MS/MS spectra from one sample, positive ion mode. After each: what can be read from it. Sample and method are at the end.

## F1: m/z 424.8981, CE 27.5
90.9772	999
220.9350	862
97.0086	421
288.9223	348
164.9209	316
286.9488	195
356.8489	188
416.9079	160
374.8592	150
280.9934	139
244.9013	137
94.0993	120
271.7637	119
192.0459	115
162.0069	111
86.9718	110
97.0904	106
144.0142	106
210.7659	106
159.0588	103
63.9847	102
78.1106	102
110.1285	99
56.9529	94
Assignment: Likely inorganic or metal-containing ion. The spectrum may be mixed. Observed at 33.5 min.

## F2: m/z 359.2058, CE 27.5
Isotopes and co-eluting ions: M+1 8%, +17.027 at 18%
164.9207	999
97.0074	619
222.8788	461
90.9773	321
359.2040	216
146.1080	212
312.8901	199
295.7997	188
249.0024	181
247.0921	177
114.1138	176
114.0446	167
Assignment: Ion formula probably C21H28NO4+. The selected precursor is its M+1 isotope peak. Observed at 33.6 min.

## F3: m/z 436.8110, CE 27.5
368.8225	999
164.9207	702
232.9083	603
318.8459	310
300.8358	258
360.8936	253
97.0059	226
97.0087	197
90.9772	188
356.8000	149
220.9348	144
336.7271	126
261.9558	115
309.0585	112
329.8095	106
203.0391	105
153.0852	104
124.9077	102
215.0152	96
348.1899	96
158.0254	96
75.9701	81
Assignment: Likely inorganic or metal-containing ion. The spectrum may be mixed. Observed at 33.6 min.

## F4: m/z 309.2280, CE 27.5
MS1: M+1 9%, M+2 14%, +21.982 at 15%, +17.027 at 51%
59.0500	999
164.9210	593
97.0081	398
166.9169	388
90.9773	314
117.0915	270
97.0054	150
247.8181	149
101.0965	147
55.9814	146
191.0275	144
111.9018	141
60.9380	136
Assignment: [M+H]+ of C15H32O6; best candidate, uncertain: PPG (5), CC(O)COC(C)COC(C)COC(C)COC(C)CO. Much of the strong signal is not assigned to this ion. Observed at 33.6 min.

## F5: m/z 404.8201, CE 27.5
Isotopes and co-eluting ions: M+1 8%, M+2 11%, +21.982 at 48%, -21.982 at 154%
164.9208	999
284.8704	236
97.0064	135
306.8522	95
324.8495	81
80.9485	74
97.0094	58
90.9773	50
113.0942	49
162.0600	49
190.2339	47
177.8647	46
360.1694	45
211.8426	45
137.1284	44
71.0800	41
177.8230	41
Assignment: Likely inorganic or metal-containing ion. Observed at 33.6 min.

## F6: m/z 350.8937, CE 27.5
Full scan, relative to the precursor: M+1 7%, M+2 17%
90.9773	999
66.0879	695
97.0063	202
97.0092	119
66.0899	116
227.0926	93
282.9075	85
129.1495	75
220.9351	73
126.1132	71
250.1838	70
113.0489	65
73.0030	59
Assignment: Likely inorganic or metal-containing ion. A better scan would help confirm this. Observed at 33.5 min.

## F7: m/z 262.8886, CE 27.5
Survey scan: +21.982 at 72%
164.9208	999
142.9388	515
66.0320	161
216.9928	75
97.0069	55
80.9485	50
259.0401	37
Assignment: Likely inorganic or metal-containing ion. Observed at 33.4 min.

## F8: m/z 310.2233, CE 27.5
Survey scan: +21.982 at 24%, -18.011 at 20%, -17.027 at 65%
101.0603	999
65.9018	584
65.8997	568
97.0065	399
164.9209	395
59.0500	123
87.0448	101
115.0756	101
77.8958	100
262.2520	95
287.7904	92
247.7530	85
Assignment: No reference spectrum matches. No confident formula. Low-mass fragments fit 101.0603 C5H9O2+, 87.0448 C4H7O2+. Observed at 33.6 min.

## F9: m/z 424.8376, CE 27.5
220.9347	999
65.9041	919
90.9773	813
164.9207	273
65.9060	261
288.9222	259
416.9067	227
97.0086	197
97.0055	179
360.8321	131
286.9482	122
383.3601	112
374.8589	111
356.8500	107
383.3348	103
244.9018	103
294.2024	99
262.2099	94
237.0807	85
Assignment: Likely inorganic or metal-containing ion. The spectrum may be mixed. Observed at 33.5 min.

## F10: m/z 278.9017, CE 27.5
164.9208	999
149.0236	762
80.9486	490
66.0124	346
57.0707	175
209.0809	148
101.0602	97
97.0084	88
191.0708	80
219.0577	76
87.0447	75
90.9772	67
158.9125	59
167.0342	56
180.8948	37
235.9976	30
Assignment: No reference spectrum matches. No confident formula. The spectrum may be mixed. Observed at 33.4 min.

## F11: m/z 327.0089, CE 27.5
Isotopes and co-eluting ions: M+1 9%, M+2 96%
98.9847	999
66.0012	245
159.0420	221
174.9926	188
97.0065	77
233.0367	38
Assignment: Ion formula probably C9H19Cl3O4P+. Observed at 33.6 min.

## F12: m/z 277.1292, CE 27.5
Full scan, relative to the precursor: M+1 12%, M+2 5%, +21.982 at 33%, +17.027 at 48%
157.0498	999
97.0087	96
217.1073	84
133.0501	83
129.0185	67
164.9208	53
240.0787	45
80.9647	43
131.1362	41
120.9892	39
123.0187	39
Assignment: [M+H]+ of C12H20O7, probably Triethyl citrate, CCOC(=O)CC(O)(CC(=O)OCC)C(=O)OCC. Observed at 33.5 min.
Annotated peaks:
- 129.0185 = C5H5O4+ loss of C7H16O3
- 133.0501 = C5H9O4+ loss of C7H12O3
- 157.0498 = C7H9O4+ loss of C5H12O3
- 217.1073 = C10H17O5+ loss of C2H4O2
Possible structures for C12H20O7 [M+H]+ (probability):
- Triethyl citrate, CCOC(=O)CC(O)(CC(=O)OCC)C(=O)OCC: 0.84
- something else: 0.16

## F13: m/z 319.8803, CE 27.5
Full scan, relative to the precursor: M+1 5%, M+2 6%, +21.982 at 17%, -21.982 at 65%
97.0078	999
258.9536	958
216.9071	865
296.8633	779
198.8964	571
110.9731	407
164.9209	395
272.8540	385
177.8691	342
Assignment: Likely inorganic or metal-containing ion. Observed at 33.4 min.

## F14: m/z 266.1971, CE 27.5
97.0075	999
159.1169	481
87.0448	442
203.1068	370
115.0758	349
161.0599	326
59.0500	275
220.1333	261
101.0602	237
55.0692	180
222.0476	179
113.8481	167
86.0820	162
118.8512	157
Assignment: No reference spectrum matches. No confident formula. The spectrum may be mixed. Observed at 33.5 min.

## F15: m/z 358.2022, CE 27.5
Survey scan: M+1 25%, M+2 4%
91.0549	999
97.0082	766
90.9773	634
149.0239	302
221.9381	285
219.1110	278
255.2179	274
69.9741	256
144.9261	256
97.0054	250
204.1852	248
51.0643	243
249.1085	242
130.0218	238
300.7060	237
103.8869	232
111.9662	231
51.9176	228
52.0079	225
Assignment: Ion formula probably C21H28NO4+. A better scan would help confirm this. Much of the strong signal is not assigned to this ion. Observed at 33.5 min.

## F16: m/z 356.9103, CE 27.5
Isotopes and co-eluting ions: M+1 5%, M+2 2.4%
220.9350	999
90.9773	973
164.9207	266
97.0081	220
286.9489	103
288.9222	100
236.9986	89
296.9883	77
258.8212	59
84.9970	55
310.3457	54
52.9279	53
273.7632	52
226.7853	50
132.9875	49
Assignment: Likely inorganic or metal-containing ion. A better scan would help confirm this. Observed at 33.4 min.

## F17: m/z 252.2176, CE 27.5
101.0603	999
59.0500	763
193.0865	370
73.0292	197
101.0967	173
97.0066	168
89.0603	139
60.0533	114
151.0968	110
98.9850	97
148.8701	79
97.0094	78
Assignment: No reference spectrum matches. No confident formula. The spectrum may be mixed. Observed at 33.4 min.

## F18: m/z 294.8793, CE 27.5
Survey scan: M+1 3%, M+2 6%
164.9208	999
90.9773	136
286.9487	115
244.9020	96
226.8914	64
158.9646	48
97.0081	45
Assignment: Likely inorganic or metal-containing ion. Observed at 33.6 min.

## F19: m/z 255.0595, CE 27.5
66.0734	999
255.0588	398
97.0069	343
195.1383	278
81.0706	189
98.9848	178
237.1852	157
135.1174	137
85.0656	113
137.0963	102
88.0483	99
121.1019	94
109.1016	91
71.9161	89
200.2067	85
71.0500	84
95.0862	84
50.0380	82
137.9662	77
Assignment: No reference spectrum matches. No confident formula. The spectrum may be mixed. Observed at 33.5 min.

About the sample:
Species: Homo sapiens
Mass spectrometer: Thermo Q Exactive Orbitrap
Treatment: adipogenic differentiation cocktail
Method: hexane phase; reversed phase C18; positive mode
Material: Adipocyte spheroids
Strain: TERT-hWA
Extract: hexane phase
Time: day 19
Project: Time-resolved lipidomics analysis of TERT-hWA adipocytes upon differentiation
